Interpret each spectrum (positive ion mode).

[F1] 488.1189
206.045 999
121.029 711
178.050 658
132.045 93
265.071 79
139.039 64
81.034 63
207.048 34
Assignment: By mass alone: 139.039 C7H7O3+, 81.034 C5H5O+. Collision energy 27.5.

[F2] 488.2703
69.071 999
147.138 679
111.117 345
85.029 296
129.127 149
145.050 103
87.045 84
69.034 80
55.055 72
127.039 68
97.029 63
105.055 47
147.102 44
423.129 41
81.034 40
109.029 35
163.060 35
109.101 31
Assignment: By mass alone: 147.138 C8H19O2+, 145.050 C6H9O4+, 129.127 C8H17O+, 127.039 C6H7O3+, 111.117 C8H15+, 97.029 C5H5O2+, 87.045 C4H7O2+, 85.029 C4H5O2+. Collision energy 27.5.

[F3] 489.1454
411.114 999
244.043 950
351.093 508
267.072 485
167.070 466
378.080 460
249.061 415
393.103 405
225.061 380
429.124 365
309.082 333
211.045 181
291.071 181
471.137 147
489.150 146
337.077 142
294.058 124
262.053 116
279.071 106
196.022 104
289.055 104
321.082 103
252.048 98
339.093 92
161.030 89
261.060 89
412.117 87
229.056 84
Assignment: Mass differences fit C2H4O2 to 429.124, C6H12O6 to 309.082. Collision energy 27.5.

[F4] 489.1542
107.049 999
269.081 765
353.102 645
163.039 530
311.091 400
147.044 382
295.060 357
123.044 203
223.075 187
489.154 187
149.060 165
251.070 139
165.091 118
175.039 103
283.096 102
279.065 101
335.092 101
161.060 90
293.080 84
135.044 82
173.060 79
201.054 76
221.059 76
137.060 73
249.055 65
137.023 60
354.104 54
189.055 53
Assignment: Tentative composition C28H25O8+. Collision energy 27.5.
Fragment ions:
489.154 C28H25O8+ precursor
353.102 C20H17O6+
335.092 C20H15O5+
311.091 C18H15O5+
295.060 C17H11O5+
283.096 C17H15O4+
279.065 C17H11O4+
269.081 C16H13O4+
251.070 C16H11O3+
249.055 C16H9O3+
223.075 C15H11O2+
221.059 C15H9O2+
201.054 C12H9O3+
189.055 C11H9O3+
175.039 C10H7O3+
173.060 C11H9O2+
165.091 C10H13O2+
163.039 C9H7O3+
161.060 C10H9O2+
149.060 C9H9O2+
147.044 C9H7O2+
137.060 C8H9O2+
137.023 C7H5O3+
135.044 C8H7O2+
123.044 C7H7O2+
107.049 C7H7O+

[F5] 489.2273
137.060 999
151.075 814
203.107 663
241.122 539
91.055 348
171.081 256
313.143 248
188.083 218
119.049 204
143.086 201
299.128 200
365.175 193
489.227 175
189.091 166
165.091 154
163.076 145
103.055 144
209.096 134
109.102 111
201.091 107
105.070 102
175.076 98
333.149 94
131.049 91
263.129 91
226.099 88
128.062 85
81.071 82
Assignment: Likely formula C30H32O6 ([M+H]+, ion C30H33O6+). Collision energy 27.5.
Fragment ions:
489.227 C30H33O6+ precursor
365.175 C23H25O4+
333.149 C22H21O3+
313.143 C19H21O4+
299.128 C18H19O4+
263.129 C15H19O4+
241.122 C16H17O2+
209.096 C15H13O+
203.107 C13H15O2+
201.091 C13H13O2+
189.091 C12H13O2+
188.083 C12H12O2+•
175.076 C11H11O2+
171.081 C12H11O+
165.091 C10H13O2+
163.076 C10H11O2+
151.075 C9H11O2+
143.086 C11H11+
137.060 C8H9O2+
131.049 C9H7O+
119.049 C8H7O+
109.102 C8H13+
105.070 C8H9+
103.055 C8H7+
91.055 C7H7+
81.071 C6H9+

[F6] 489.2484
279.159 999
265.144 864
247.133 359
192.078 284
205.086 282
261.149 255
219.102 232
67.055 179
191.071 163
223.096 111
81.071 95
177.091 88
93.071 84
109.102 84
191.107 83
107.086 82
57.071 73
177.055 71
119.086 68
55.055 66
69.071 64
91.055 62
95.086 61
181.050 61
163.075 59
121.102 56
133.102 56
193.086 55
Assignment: Tentative composition C27H37O8+. Collision energy 27.5.
Fragment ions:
279.159 C16H23O4+
265.144 C15H21O4+
261.149 C16H21O3+
247.133 C15H19O3+
223.096 C12H15O4+
219.102 C13H15O3+
205.086 C12H13O3+
193.086 C11H13O3+
192.078 C11H12O3+•
191.107 C12H15O2+
191.071 C11H11O3+
181.050 C9H9O4+
177.091 C11H13O2+
177.055 C10H9O3+
163.075 C10H11O2+
133.102 C10H13+
121.102 C9H13+
119.086 C9H11+
109.102 C8H13+
107.086 C8H11+
95.086 C7H11+
93.071 C7H9+
91.055 C7H7+
81.071 C6H9+
69.071 C5H9+
67.055 C5H7+
57.071 C4H9+
55.055 C4H7+

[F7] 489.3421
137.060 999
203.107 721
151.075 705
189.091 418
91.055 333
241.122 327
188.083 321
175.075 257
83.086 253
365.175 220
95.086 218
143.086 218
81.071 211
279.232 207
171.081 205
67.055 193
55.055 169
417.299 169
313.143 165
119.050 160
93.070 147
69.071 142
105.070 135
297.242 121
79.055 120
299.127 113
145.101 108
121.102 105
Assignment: Tentative composition C26H49O8+. Collision energy 27.5.
Fragment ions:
417.299 C26H41O4+
297.242 C18H33O3+
279.232 C18H31O2+
241.122 C16H17O2+
203.107 C13H15O2+
189.091 C12H13O2+
188.083 C12H12O2+•
175.075 C11H11O2+
171.081 C12H11O+
151.075 C9H11O2+
145.101 C11H13+
143.086 C11H11+
137.060 C8H9O2+
121.102 C9H13+
119.050 C8H7O+
105.070 C8H9+
95.086 C7H11+
93.070 C7H9+
91.055 C7H7+
83.086 C6H11+
81.071 C6H9+
79.055 C6H7+
69.071 C5H9+
67.055 C5H7+
55.055 C4H7+

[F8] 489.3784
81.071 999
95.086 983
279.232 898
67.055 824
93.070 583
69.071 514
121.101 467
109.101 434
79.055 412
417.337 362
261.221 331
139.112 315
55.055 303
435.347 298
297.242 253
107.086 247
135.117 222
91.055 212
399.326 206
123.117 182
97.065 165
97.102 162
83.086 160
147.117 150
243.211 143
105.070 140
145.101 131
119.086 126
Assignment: Ranked ion formulas (unconfirmed): C27H53O7+ (score 0.48, explains 76%). Mass differences fit 3 H2O to 435.347. By mass alone: 147.117 C11H15+, 145.101 C11H13+, 139.112 C9H15O+, 135.117 C10H15+, 123.117 C9H15+, 121.101 C9H13+, 119.086 C9H11+, 109.101 C8H13+, 107.086 C8H11+, 105.070 C8H9+, 97.102 C7H13+, 97.065 C6H9O+, 95.086 C7H11+, 93.070 C7H9+, 91.055 C7H7+, 83.086 C6H11+, 81.071 C6H9+, 79.055 C6H7+. Collision energy 27.5.

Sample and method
Source given for the study: Callistemon rigidus
Mass spectrometer: Q Exactive
Title: Reference metabolome of Callistemon rigidus, several tissues, redundant spectra removed
